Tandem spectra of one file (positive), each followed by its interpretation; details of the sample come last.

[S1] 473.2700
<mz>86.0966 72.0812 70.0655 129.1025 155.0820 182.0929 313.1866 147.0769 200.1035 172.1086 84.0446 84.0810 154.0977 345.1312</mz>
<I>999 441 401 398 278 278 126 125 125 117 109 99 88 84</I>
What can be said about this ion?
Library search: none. Formula: undetermined. Small ions: 155.0820 C7H11N2O2+, 154.0977 C7H12N3O+, 147.0769 C5H11N2O3+, 129.1025 C6H13N2O+, 86.0966 C5H12N+, 84.0810 C5H10N+, 84.0446 C4H6NO+, 72.0812 C4H10N+, 70.0655 C4H8N+. Retention time: 48 s.

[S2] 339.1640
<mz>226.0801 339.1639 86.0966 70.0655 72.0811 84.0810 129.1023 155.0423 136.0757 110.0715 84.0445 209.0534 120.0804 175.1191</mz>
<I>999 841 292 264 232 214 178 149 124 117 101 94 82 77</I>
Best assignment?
Tentative composition C13H24N4NaO5+. Retention time: 36 s.
Peak formulas, by exact mass: 70.0655: C4H8N+; 72.0811: C4H10N+; 84.0445: C4H6NO+; 84.0810: C5H10N+; 86.0966: C5H12N+; 110.0715: C5H8N3+; 120.0804: C8H10N+; 129.1023: C6H13N2O+; 136.0757: C8H10NO+; 155.0423: C4H8N2NaO3+ (C9H16N2O2 lost); 175.1191: C6H15N4O2+ (C7H9NaO3 lost); 209.0534: C7H10N2NaO4+ (C6H14N2O lost); 226.0801: C7H13N3NaO4+ (C6H11NO lost); 339.1639: precursor

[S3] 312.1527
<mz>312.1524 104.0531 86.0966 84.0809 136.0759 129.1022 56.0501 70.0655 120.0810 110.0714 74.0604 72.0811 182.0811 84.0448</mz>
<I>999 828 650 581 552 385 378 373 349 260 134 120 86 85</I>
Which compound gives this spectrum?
Tentative composition C9H22N5O7+. May be an in-source fragment. Retention time: 50 s.
Peak formulas, by exact mass: 56.0501: C3H6N+; 70.0655: C4H8N+; 72.0811: C4H10N+; 74.0604: C3H8NO+; 84.0448: C4H6NO+; 84.0809: C5H10N+; 86.0966: C5H12N+; 110.0714: C5H8N3+; 129.1022: C6H13N2O+ (C3H9N3O6 lost); 312.1524: precursor

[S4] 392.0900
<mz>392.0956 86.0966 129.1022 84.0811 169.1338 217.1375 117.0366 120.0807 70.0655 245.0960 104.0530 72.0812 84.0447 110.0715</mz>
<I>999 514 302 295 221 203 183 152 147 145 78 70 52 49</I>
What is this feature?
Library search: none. Tentative formulas, best first: C15H17F3N3O4S+ (90% of fragment height); C17H18N3O6S+ (90% of fragment height). If right, neutral C15H16F3N3O4S, [M+H]+. Assuming C15H17F3N3O4S+: fragments: 245.0960 C10H17N2O3S+, 169.1338 C9H17N2O+, 129.1022 C6H13N2O+, 120.0807 C8H10N+, 117.0366 C5H9OS+, 104.0530 C4H10NS+, 86.0966 C5H12N+, 84.0811 C5H10N+, 84.0447 C4H6NO+, 72.0812 C4H10N+, 70.0655 C4H8N+. Retention time: 44 s.

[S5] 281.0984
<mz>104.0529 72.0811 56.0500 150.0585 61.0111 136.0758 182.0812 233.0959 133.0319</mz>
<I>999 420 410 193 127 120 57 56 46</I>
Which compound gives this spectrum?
Tentatively H-met-met-oh, CSCCC(N)C(=O)NC(CCSC)C(=O)O or a related isomer (C10H20N2O3S2, [M+H]+). Likely class: Carboxylic acids and derivatives. Retention time: 35 s.
Peak formulas, by exact mass: 56.0500: C3H6N+; 61.0111: C2H5S+; 72.0811: C4H10N+; 104.0529: C4H10NS+ (C6H11NO3S lost); 133.0319: C5H9O2S+ (C5H12N2OS lost); 136.0758: C8H10NO+ (C2H11NO2S2 lost); 150.0585: C5H12NO2S+ (C5H9NOS lost); 233.0959: C9H17N2O3S+ (CH4S lost)
Possible structures for C10H20N2O3S2 [M+H]+ (probability): H-met-met-oh, CSCCC(N)C(=O)NC(CCSC)C(=O)O: 58%; not listed: 42%

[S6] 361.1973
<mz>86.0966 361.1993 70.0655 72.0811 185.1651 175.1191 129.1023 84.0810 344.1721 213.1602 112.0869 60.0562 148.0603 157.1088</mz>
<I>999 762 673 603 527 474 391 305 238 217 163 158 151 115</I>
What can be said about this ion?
Tentative composition C17H25N6O3+. Likely class: Carboxylic acids and derivatives. Retention time: 35 s.
Peak formulas, by exact mass: 70.0655: C4H8N+; 72.0811: C4H10N+; 84.0810: C5H10N+; 86.0966: C5H12N+; 112.0869: C5H10N3+; 129.1023: C6H13N2O+; 157.1088: C6H13N4O+; 175.1191: C6H15N4O2+ (C11H10N2O lost); 185.1651: C10H21N2O+ (C7H4N4O2 lost); 213.1602: C11H21N2O2+ (C6H4N4O lost); 344.1721: C17H22N5O3+ (NH3 lost); 361.1993: precursor
Possible structures for C17H24N6O3 [M+H]+ (probability): N=C(N)NCCCC(N)C(=O)NC(Cc1c[nH]c2ccccc12)C(=O)O: 39%; tryptophylarginine, NC(N)=NCCCC(NC(=O)C(N)Cc1c[nH]c2ccccc12)C(=O)O: 3%; not listed: 58%

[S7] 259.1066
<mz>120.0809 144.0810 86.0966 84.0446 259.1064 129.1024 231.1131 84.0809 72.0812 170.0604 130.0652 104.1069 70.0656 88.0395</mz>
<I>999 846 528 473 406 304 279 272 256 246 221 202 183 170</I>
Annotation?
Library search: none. Tentative formulas, best first: C14H15N2O3+ (91% of fragment height). Neutral losses: CO to 231.1131, C5H7NO3 to 130.0652. Small ions: 144.0810 C10H10N+, 130.0652 C9H8N+, 129.1024 C6H13N2O+, 120.0809 C8H10N+, 104.1069 C5H14NO+, 88.0395 C3H6NO2+, 86.0966 C5H12N+, 84.0809 C5H10N+, 84.0446 C4H6NO+, 72.0812 C4H10N+, 70.0656 C4H8N+. Retention time: 48 s.

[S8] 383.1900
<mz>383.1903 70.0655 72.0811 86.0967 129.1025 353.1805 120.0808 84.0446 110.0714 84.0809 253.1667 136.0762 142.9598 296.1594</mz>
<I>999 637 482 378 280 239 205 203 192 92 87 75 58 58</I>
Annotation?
Ion C15H28N4NaO6+, likely [M+Na]+ of C15H28N4O6; structure open. Another ion of the same compound would help confirm this. Retention time: 52 s.
Peak formulas, by exact mass: 70.0655: C4H8N+; 72.0811: C4H10N+; 84.0446: C4H6NO+; 84.0809: C5H10N+; 86.0967: C5H12N+; 110.0714: C5H8N3+; 120.0808: C8H10N+; 129.1025: C6H13N2O+; 136.0762: C8H10NO+; 253.1667: C12H21N4O2+ (C3H7NaO4 lost); 353.1805: C14H26N4NaO5+ (CH2O lost); 383.1903: precursor

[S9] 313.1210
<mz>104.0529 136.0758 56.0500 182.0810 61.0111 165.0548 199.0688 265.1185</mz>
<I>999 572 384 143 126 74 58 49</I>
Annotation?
[M+H]+ of C14H20N2O4S; probably Methionyl-tyrosine, CSCCC(N)C(=O)NC(Cc1ccc(O)cc1)C(=O)O or a near isomer. Likely class: Carboxylic acids and derivatives. Retention time: 38 s.
Peak formulas, by exact mass: 56.0500: C3H6N+; 61.0111: C2H5S+; 104.0529: C4H10NS+; 136.0758: C8H10NO+ (C6H11NO3S lost); 165.0548: C9H9O3+ (C5H12N2OS lost); 182.0810: C9H12NO3+ (C5H9NOS lost); 265.1185: C13H17N2O4+ (CH4S lost)
Possible structures for C14H20N2O4S [M+H]+ (probability): Methionyl-tyrosine, CSCCC(N)C(=O)NC(Cc1ccc(O)cc1)C(=O)O: 74%; Tyr-Met, CSCCC(NC(=O)C(N)Cc1ccc(O)cc1)C(=O)O: 3%; not listed: 23%

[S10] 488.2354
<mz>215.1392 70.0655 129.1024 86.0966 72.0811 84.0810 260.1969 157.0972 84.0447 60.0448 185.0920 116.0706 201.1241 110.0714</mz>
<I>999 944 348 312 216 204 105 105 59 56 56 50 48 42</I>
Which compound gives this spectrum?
Ion C20H34N5O9+, likely [M+H]+ of C20H33N5O9; structure open. Retention time: 38 s.
Peak formulas, by exact mass: 60.0448: C2H6NO+; 70.0655: C4H8N+; 72.0811: C4H10N+; 84.0447: C4H6NO+; 84.0810: C5H10N+; 86.0966: C5H12N+; 110.0714: C5H8N3+; 116.0706: C5H10NO2+; 129.1024: C6H13N2O+; 157.0972: C7H13N2O2+; 185.0920: C8H13N2O3+; 201.1241: C9H17N2O3+; 215.1392: C10H19N2O3+; 260.1969: C12H26N3O3+

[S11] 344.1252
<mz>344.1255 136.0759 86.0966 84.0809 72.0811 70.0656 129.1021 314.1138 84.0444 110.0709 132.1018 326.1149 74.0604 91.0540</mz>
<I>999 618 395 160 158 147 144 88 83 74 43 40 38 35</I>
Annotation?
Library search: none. Tentative formulas, best first: C17H18N3O5+ (97% of fragment height). Small ions: 136.0759 C8H10NO+, 132.1018 C6H14NO2+, 129.1021 C6H13N2O+, 110.0709 C5H8N3+, 91.0540 C7H7+, 86.0966 C5H12N+, 84.0809 C5H10N+, 84.0444 C4H6NO+, 74.0604 C3H8NO+, 72.0811 C4H10N+, 70.0656 C4H8N+. Retention time: 48 s.

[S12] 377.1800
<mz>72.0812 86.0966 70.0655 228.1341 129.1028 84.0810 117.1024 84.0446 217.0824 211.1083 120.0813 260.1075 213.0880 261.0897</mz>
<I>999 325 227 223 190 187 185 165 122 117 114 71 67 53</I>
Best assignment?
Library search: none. Formula: undetermined. Small ions: 129.1028 C6H13N2O+, 120.0813 C8H10N+, 117.1024 C5H13N2O+, 86.0966 C5H12N+, 84.0810 C5H10N+, 84.0446 C4H6NO+, 72.0812 C4H10N+, 70.0655 C4H8N+. Retention time: 48 s.

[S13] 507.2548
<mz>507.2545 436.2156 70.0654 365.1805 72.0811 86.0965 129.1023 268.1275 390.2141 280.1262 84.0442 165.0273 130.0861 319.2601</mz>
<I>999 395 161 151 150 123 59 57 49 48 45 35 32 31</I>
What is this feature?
Ion C21H36N6NaO7+, likely [M+Na]+ of C21H36N6O7; structure open. Likely class: Polypeptides. Another ion of the same compound would help confirm this. Retention time: 39 s.
Peak formulas, by exact mass: 70.0654: C4H8N+; 72.0811: C4H10N+; 84.0442: C4H6NO+; 86.0965: C5H12N+; 129.1023: C6H13N2O+; 130.0861: C6H12NO2+; 165.0273: C5H6N2NaO3+; 268.1275: C10H19N3NaO4+; 365.1805: C15H26N4NaO5+ (C6H10N2O2 lost); 390.2141: C19H28N5O4+ (C2H8NNaO3 lost); 436.2156: C18H31N5NaO6+ (C3H5NO lost); 507.2545: precursor

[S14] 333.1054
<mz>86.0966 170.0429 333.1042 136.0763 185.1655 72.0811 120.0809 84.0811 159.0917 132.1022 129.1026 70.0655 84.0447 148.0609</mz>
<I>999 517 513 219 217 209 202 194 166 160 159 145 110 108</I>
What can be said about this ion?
Ion C14H18N2NaO6+, likely [M+Na]+ of C14H18N2O6; structure open. Retention time: 46 s.
Peak formulas, by exact mass: 70.0655: C4H8N+; 72.0811: C4H10N+; 84.0447: C4H6NO+; 84.0811: C5H10N+; 86.0966: C5H12N+; 120.0809: C8H10N+; 129.1026: C6H13N2O+; 132.1022: C6H14NO2+; 136.0763: C8H10NO+ (C6H8NNaO5 lost); 148.0609: C5H10NO4+ (C9H8NNaO2 lost); 159.0917: C10H11N2+ (C4H7NaO6 lost); 170.0429: C5H9NNaO4+ (C9H9NO2 lost); 333.1042: precursor

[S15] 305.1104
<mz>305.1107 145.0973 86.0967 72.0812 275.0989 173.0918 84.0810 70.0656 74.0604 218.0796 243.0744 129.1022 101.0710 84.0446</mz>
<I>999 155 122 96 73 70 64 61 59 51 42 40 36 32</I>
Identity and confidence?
Ion C13H18N2NaO5+, likely [M+Na]+ of C13H18N2O5; structure open. Retention time: 46 s.
Peak formulas, by exact mass: 70.0656: C4H8N+; 72.0812: C4H10N+; 74.0604: C3H8NO+; 84.0446: C4H6NO+; 84.0810: C5H10N+; 86.0967: C5H12N+; 101.0710: C4H9N2O+; 129.1022: C6H13N2O+ (C7H5NaO4 lost); 145.0973: C6H13N2O2+ (C7H5NaO3 lost); 173.0918: C7H13N2O3+ (C6H5NaO2 lost); 218.0796: C10H13NNaO3+ (C3H5NO2 lost); 243.0744: C11H12N2NaO3+ (C2H6O2 lost); 305.1107: precursor

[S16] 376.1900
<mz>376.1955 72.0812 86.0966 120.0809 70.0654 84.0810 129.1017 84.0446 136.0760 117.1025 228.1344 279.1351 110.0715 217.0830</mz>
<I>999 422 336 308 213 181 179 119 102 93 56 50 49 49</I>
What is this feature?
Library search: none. Tentative formulas, best first: C16H30N3O5S+ (98% of fragment height). Small ions: 136.0760 C8H10NO+, 120.0809 C8H10N+, 117.1025 C5H13N2O+, 110.0715 C5H8N3+, 86.0966 C5H12N+, 84.0810 C5H10N+, 84.0446 C4H6NO+, 72.0812 C4H10N+, 70.0654 C4H8N+. Retention time: 49 s.

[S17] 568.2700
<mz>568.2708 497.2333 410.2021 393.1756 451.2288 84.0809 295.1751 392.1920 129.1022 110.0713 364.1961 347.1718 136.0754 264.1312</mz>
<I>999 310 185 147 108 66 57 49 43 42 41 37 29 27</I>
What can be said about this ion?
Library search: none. Formula: undetermined. Small ions: 129.1022 C6H13N2O+, 110.0713 C5H8N3+, 84.0809 C5H10N+. Retention time: 34 s.

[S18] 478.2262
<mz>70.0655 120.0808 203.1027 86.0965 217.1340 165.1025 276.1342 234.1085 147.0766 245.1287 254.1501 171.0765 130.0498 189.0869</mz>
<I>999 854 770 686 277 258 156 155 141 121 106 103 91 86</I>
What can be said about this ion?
Ion C20H33N5NaO7+, likely [M+Na]+ of C20H33N5O7; structure open. Likely class: Polypeptides. Another ion of the same compound would help confirm this. Retention time: 33 s.
Peak formulas, by exact mass: 70.0655: C4H8N+; 86.0965: C5H12N+; 120.0808: C8H10N+; 130.0498: C5H8NO3+; 147.0766: C5H11N2O3+; 165.1025: C9H13N2O+; 171.0765: C7H11N2O3+; 189.0869: C7H13N2O4+; 203.1027: C8H15N2O4+; 217.1340: C13H17N2O+; 234.1085: C8H16N3O5+; 245.1287: C14H17N2O2+; 254.1501: C12H20N3O3+; 276.1342: C14H18N3O3+

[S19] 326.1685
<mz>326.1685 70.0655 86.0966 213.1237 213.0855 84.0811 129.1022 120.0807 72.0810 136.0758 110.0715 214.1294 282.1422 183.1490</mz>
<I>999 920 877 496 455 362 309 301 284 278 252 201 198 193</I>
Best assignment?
Ion C13H25N3NaO5+, likely [M+Na]+ of C13H25N3O5; structure open. Retention time: 47 s.
Peak formulas, by exact mass: 70.0655: C4H8N+; 72.0810: C4H10N+; 84.0811: C5H10N+; 86.0966: C5H12N+; 110.0715: C5H8N3+; 120.0807: C8H10N+; 129.1022: C6H13N2O+ (C7H12NNaO4 lost); 136.0758: C8H10NO+ (C5H15N2NaO4 lost); 183.1490: C10H19N2O+ (C3H6NNaO4 lost); 213.0855: C7H14N2NaO4+ (C6H11NO lost); 213.1237: C10H17N2O3+ (C3H8NNaO2 lost); 282.1422: C11H21N3NaO4+ (C2H4O lost); 326.1685: precursor

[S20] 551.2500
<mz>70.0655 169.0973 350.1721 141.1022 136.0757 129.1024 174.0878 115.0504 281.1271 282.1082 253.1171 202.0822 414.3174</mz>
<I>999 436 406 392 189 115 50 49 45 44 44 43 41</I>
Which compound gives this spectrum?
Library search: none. Tentative formulas, best first: C29H35N4O7+ (82% of fragment height). Small ions: 169.0973 C8H13N2O2+, 141.1022 C7H13N2O+, 136.0757 C8H10NO+, 129.1024 C6H13N2O+, 70.0655 C4H8N+. Retention time: 42 s.

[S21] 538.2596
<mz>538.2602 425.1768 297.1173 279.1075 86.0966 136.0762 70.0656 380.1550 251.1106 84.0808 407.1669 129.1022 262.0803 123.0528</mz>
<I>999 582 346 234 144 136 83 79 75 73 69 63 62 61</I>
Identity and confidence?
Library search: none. Formula: undetermined. Small ions: 136.0762 C8H10NO+, 129.1022 C6H13N2O+, 86.0966 C5H12N+, 84.0808 C5H10N+, 70.0656 C4H8N+. Retention time: 38 s.

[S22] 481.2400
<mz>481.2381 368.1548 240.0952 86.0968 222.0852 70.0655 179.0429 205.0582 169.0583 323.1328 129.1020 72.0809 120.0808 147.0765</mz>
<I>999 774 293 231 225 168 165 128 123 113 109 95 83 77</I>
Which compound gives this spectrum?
Tentative composition C19H34N6NaO7+. Retention time: 39 s.
Peak formulas, by exact mass: 70.0655: C4H8N+; 72.0809: C4H10N+; 86.0968: C5H12N+; 120.0808: C8H10N+; 129.1020: C6H13N2O+; 147.0765: C5H11N2O3+; 169.0583: C5H10N2NaO3+; 179.0429: C6H8N2NaO3+; 205.0582: C8H10N2NaO3+; 222.0852: C8H13N3NaO3+; 240.0952: C8H15N3NaO4+; 323.1328: C12H20N4NaO5+ (C7H14N2O2 lost); 368.1548: C13H23N5NaO6+ (C6H11NO lost); 481.2381: precursor

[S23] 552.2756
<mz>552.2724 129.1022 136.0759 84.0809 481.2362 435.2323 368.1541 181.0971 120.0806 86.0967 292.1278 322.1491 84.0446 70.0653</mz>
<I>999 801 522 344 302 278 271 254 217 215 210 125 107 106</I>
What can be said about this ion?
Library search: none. Tentative formulas, best first: C22H37F3N7O6+ (100% of fragment height); C27H42N3O7S+ (96% of fragment height). If right, neutral C22H36F3N7O6, [M+H]+. Assuming C22H37F3N7O6+: fragments: 481.2362 C22H31F2N6O4+, 368.1541 C13H21F3N5O4+, 322.1491 C12H19F3N5O2+, 292.1278 C12H17F3N3O2+, 181.0971 C9H13N2O2+, 136.0759 C8H10NO+, 129.1022 C6H13N2O+, 120.0806 C8H10N+, 86.0967 C5H12N+, 84.0809 C5H10N+, 84.0446 C4H6NO+, 70.0653 C4H8N+. Retention time: 37 s.

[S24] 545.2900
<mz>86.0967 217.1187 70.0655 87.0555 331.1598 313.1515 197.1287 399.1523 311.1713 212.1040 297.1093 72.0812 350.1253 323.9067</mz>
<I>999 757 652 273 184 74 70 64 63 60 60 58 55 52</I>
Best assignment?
Ion C23H41N6O9+, likely [M+H]+ of C23H40N6O9; structure open. Likely class: Polypeptides. Retention time: 42 s.
Peak formulas, by exact mass: 70.0655: C4H8N+; 72.0812: C4H10N+; 86.0967: C5H12N+; 87.0555: C3H7N2O+; 197.1287: C10H17N2O2+; 212.1040: C9H14N3O3+; 217.1187: C9H17N2O4+; 313.1515: C13H21N4O5+; 399.1523: C16H23N4O8+ (C7H18N2O lost)

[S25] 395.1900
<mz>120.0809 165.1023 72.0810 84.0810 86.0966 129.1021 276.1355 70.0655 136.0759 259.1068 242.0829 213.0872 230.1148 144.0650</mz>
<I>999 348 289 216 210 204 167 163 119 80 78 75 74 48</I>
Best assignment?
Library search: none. Formula: undetermined. Small ions: 165.1023 C9H13N2O+, 136.0759 C8H10NO+, 129.1021 C6H13N2O+, 120.0809 C8H10N+, 86.0966 C5H12N+, 84.0810 C5H10N+, 72.0810 C4H10N+, 70.0655 C4H8N+. Retention time: 43 s.

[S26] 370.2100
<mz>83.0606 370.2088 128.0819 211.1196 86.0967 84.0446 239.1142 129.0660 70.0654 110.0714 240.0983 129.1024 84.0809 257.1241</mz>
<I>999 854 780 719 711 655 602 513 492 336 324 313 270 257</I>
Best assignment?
Tentative composition C16H28N5O5+. Retention time: 34 s.
Peak formulas, by exact mass: 70.0654: C4H8N+; 83.0606: C4H7N2+; 84.0446: C4H6NO+; 84.0809: C5H10N+; 86.0967: C5H12N+; 110.0714: C5H8N3+; 128.0819: C5H10N3O+; 129.0660: C5H9N2O2+; 129.1024: C6H13N2O+; 211.1196: C9H15N4O2+ (C7H13NO3 lost); 239.1142: C10H15N4O3+ (C6H13NO2 lost); 240.0983: C10H14N3O4+ (C6H14N2O lost); 257.1241: C10H17N4O4+ (C6H11NO lost); 370.2088: precursor

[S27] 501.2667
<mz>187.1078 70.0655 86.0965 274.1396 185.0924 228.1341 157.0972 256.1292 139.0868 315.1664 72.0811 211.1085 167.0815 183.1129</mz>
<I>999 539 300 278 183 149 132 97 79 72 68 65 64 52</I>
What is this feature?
Tentative composition C21H37N6O8+. Likely class: Polypeptides. Retention time: 34 s.
Peak formulas, by exact mass: 70.0655: C4H8N+; 72.0811: C4H10N+; 86.0965: C5H12N+; 139.0868: C7H11N2O+; 157.0972: C7H13N2O2+; 167.0815: C8H11N2O2+; 183.1129: C9H15N2O2+; 185.0924: C8H13N2O3+; 187.1078: C8H15N2O3+; 211.1085: C10H15N2O3+; 228.1341: C10H18N3O3+; 256.1292: C11H18N3O4+; 274.1396: C11H20N3O5+; 315.1664: C13H23N4O5+ (C8H14N2O3 lost)

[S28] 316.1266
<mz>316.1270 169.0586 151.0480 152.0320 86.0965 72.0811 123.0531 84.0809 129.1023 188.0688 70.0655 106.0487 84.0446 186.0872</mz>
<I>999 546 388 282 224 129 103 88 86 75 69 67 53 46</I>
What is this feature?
[M+Na]+ of C14H19N3O4; probably Phe-Gln, NC(=O)CCC(NC(=O)C(N)Cc1ccccc1)C(=O)O or a near isomer. Retention time: 40 s.
Peak formulas, by exact mass: 70.0655: C4H8N+; 72.0811: C4H10N+; 84.0446: C4H6NO+; 84.0809: C5H10N+; 86.0965: C5H12N+; 123.0531: C4H8N2NaO+ (C10H11NO3 lost); 129.1023: C6H13N2O+ (C8H6NNaO3 lost); 151.0480: C5H8N2NaO2+ (C9H11NO2 lost); 152.0320: C5H7NNaO3+ (C9H12N2O lost); 169.0586: C5H10N2NaO3+ (C9H9NO lost); 186.0872: C7H12N3O3+ (C7H7NaO lost); 188.0688: C9H11NNaO2+ (C5H8N2O2 lost); 316.1270: precursor
Possible structures for C14H19N3O4 [M+Na]+ (probability): Phe-Gln, NC(=O)CCC(NC(=O)C(N)Cc1ccccc1)C(=O)O: 89%; not listed: 11%

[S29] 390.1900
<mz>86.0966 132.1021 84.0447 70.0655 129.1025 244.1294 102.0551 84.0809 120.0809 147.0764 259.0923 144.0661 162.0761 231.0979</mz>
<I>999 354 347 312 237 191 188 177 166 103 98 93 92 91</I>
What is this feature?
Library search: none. Formula: undetermined. Small ions: 147.0764 C5H11N2O3+, 144.0661 C6H10NO3+, 132.1021 C6H14NO2+, 129.1025 C6H13N2O+, 120.0809 C8H10N+, 102.0551 C4H8NO2+, 86.0966 C5H12N+, 84.0809 C5H10N+, 84.0447 C4H6NO+, 70.0655 C4H8N+. Retention time: 51 s.

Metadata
Sample origin: Mus musculus
Acquired on: Q Exactive
Study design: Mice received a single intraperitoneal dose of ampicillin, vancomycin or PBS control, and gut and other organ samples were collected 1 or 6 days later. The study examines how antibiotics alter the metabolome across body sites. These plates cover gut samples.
Sample: material: stomach; method: reverse phase C18, positive ESI, Q Exactive; extract: methanol-water (1:1)
Study: ABX 3D Mouse Plates 1-16
Keywords: 3DMouse
